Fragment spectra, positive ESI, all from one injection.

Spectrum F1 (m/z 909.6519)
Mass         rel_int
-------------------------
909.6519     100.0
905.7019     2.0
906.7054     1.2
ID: Tentative composition C46H94NaO15+. This ion alone may not settle the call. Observed at 488 s.

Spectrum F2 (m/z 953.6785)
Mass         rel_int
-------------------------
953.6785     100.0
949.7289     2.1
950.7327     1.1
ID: Tentative composition C48H98NaO16+. This ion alone may not settle the call. Observed at 489 s.

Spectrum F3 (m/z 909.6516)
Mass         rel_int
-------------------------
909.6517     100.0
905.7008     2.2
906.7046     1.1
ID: Tentative composition C46H94NaO15+. This ion alone may not settle the call. Observed at 489 s.

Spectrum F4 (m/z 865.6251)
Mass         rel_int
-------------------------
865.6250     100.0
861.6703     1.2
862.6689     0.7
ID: Tentative composition C44H90NaO14+. This ion alone may not settle the call. Observed at 489 s.

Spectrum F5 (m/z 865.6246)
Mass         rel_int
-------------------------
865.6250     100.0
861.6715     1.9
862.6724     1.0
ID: Tentative composition C44H90NaO14+. This ion alone may not settle the call. Observed at 490 s.

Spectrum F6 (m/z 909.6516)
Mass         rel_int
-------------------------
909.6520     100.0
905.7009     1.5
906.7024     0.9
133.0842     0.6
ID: Tentative composition C46H94NaO15+. This ion alone may not settle the call. Observed at 490 s.

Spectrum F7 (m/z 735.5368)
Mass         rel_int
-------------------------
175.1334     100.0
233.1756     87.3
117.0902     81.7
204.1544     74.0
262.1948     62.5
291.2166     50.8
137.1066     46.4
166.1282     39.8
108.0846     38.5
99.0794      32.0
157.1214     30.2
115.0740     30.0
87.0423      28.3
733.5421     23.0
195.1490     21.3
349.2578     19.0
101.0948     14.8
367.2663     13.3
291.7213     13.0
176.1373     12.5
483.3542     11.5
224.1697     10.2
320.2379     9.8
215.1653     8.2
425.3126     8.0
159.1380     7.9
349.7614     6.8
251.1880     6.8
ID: Small ions: 159.1380 C9H19O2+, 137.1066 C8H13N2+. No formula scored well. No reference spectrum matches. Observed at 491 s.

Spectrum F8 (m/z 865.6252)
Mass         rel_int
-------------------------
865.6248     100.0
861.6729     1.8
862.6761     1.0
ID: Tentative composition C44H90NaO14+. This ion alone may not settle the call. Observed at 491 s.

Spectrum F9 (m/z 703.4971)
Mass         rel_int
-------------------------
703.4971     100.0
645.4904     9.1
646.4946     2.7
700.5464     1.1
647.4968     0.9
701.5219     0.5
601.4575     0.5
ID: [M+Na]+ of C36H72O11; a weak lead is CCCCCCCCCCCCCCCCCCOCCOCCOCCOCCOCCOCCOCCOCCOCC(=O)O or something close to it. (p = 0.50). Observed at 491 s.
Ranked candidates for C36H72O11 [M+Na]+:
- 0.50 CCCCCCCCCCCCCCCCCCOCCOCCOCCOCCOCCOCCOCCOCCOCC(=O)O
- 0.50 something else

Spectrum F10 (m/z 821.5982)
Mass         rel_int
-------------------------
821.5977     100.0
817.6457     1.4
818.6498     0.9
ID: Tentative composition C42H86NaO13+. This ion alone may not settle the call. Observed at 492 s.

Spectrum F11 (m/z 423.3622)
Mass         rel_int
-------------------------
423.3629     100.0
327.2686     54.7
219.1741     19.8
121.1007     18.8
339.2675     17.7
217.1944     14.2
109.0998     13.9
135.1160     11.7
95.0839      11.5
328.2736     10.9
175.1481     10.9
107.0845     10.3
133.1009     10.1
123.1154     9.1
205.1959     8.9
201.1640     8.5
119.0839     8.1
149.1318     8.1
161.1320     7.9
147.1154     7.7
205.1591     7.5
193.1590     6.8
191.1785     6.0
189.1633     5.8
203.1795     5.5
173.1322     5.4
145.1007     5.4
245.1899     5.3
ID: Likely formula C30H46O ([M+H]+, ion C30H47O+). (p = 0.85). Observed at 492 s.
Annotated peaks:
- 423.3629 = C30H47O+ precursor
- 339.2675 = C24H35O+ (C6H12 lost)
- 327.2686 = C23H35O+ (C7H12 lost)
- 245.1899 = C17H25O+ (C13H22 lost)
- 219.1741 = C15H23O+
- 217.1944 = C16H25+
- 205.1591 = C14H21O+
- 203.1795 = C15H23+
- 201.1640 = C15H21+
- 193.1590 = C13H21O+
- 191.1785 = C14H23+
- 189.1633 = C14H21+
- 175.1481 = C13H19+
- 173.1322 = C13H17+
- 161.1320 = C12H17+
- 149.1318 = C11H17+
- 145.1007 = C11H13+
- 135.1160 = C10H15+
- 133.1009 = C10H13+
- 121.1007 = C9H13+
- 107.0845 = C8H11+

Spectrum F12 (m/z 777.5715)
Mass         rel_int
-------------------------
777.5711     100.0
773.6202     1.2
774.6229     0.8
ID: Tentative composition C40H82NaO12+. This ion alone may not settle the call. Observed at 493 s.

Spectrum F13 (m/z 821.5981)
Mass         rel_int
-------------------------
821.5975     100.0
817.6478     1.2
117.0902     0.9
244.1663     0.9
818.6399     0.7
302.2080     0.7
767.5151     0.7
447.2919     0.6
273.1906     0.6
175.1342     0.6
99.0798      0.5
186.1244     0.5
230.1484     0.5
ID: Tentative composition C42H86NaO13+. This ion alone may not settle the call. Observed at 493 s.

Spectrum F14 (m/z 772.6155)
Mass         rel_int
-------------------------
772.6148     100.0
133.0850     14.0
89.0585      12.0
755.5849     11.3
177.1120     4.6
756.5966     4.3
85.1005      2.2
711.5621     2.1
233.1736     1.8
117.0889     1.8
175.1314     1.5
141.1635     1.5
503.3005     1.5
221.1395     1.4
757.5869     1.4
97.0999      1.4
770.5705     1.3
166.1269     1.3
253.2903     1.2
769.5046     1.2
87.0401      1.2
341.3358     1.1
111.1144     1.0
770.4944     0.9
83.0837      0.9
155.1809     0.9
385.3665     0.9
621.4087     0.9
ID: Likely formula C40H82O12 ([M+NH4]+, ion C40H86NO12+). Likely class: Organooxygen compounds. A better scan would help confirm this. (p = 0.91). Observed at 493 s.
Annotated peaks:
- 772.6148 = C40H86NO12+ precursor
- 755.5849 = C40H83O12+ (NH3 lost)
- 711.5621 = C38H79O11+ (C2H7NO lost)
- 385.3665 = C24H49O3+
- 233.1736 = C12H25O4+
- 177.1120 = C8H17O4+
- 141.1635 = C10H21+
- 133.0850 = C6H13O3+
- 85.1005 = C6H13+
Ranked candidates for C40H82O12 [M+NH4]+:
- 0.40 CCCCCCCCCCCCCCCCCCOCCOCCOCCOCCOCCOCCOCCOCCOCCOCCOCCO
- 0.60 something else

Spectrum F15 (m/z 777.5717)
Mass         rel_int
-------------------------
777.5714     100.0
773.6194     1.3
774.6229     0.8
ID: Tentative composition C40H82NaO12+. This ion alone may not settle the call. Observed at 494 s.

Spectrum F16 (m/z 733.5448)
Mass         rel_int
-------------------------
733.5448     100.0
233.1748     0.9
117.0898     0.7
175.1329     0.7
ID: [M+Na]+ of C38H78O11; a weak lead is CCCCCCCCCCCCCCCCCCOCCOCCOCCOCCOCCOCCOCCOCCOCCOCCO or something close to it. Likely class: Organooxygen compounds. This ion alone may not settle the call. (p = 0.51). Observed at 494 s.
Annotated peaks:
- 733.5448 = C38H78NaO11+ precursor
- 233.1748 = C12H25O4+
- 175.1329 = C9H19O3+

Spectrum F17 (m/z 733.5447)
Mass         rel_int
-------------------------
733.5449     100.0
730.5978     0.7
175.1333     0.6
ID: Composition C38H78NaO11+; not identified further. This ion alone may not settle the call. Observed at 495 s.

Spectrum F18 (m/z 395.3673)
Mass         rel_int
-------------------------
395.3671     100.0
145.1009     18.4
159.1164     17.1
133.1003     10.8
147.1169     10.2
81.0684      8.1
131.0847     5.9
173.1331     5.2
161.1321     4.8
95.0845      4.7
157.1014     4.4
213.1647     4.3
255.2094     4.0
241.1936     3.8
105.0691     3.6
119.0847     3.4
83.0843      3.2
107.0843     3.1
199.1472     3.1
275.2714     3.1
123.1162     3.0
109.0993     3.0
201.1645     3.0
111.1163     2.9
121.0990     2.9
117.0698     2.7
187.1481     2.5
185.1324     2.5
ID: Tentative composition C29H47+. Likely class: Steroids and steroid derivatives. (p = 0.88). Observed at 495 s.
Annotated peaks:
- 395.3671 = C29H47+ precursor
- 255.2094 = C19H27+ (C10H20 lost)
- 201.1645 = C15H21+ (C14H26 lost)
- 199.1472 = C15H19+ (C14H28 lost)
- 187.1481 = C14H19+
- 185.1324 = C14H17+
- 173.1331 = C13H17+
- 161.1321 = C12H17+
- 159.1164 = C12H15+
- 157.1014 = C12H13+
- 147.1169 = C11H15+
- 145.1009 = C11H13+
- 133.1003 = C10H13+
- 131.0847 = C10H11+
- 123.1162 = C9H15+
- 119.0847 = C9H11+
- 117.0698 = C9H9+
- 111.1163 = C8H15+
- 105.0691 = C8H9+
- 95.0845 = C7H11+
Ranked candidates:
- 0.19 Ikshusterol, CCC(CCC(C)C1CCC2C3C(O)C=C4CC(O)CCC4(C)C3CCC12C)C(C)C as [M+H-2H2O]+
- 0.04 Stigmast-4-ene-3,6-diol, CCC(CCC(C)C1CCC2C3CC(O)C4=CC(O)CCC4(C)C3CCC12C)C(C)C as [M+H-2H2O]+
- 0.04 CCC(CCC(C)C1CCC2C3C=CC4=CC=CCC4(C)C3CCC12C)C(C)C as [M+H]+
- 0.73 something else

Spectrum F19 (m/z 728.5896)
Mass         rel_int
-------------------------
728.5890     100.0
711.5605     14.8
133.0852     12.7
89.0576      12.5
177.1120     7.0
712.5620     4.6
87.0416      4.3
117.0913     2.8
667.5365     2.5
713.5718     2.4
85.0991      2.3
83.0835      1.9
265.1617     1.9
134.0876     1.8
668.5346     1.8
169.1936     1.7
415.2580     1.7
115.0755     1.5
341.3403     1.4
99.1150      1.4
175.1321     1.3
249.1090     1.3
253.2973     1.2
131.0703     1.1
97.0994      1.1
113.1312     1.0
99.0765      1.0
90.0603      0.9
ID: [M+NH4]+ of C38H78O11; a weak lead is CCCCCCCCCCCCCCCCCCOCCOCCOCCOCCOCCOCCOCCOCCOCCOCCO or something close to it. (p = 0.51). Observed at 495 s.
Annotated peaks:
- 728.5890 = C38H82NO11+ precursor
- 711.5605 = C38H79O11+ (NH3 lost)
- 667.5365 = C36H75O10+ (C2H7NO lost)
- 341.3403 = C22H45O2+
- 175.1321 = C9H19O3+
- 131.0703 = C6H11O3+
- 117.0913 = C6H13O2+
- 115.0755 = C6H11O2+
Ranked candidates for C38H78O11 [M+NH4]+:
- 0.38 CCCCCCCCCCCCCCCCCCOCCOCCOCCOCCOCCOCCOCCOCCOCCOCCO
- 0.62 something else
